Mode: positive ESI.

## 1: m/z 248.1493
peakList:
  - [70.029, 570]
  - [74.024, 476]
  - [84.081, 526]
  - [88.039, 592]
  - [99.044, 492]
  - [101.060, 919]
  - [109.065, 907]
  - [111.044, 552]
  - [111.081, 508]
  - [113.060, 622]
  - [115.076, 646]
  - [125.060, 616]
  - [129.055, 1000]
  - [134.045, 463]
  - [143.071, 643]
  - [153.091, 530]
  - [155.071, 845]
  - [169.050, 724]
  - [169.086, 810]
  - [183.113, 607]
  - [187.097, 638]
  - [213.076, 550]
Tentative composition C11H22NO5+. Estimated probability 0.72. Retention 33 s.

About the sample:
Sample origin: Mus musculus
Acquired on: Q Exactive
Preparation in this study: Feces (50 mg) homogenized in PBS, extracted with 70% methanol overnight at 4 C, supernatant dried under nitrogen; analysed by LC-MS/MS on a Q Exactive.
This injection: treatment: mono-colonized with Prevotella copri; material: feces
Dataset: Mono-Colonized GF Reporter Mice
Keywords: Germ-free, Mouse
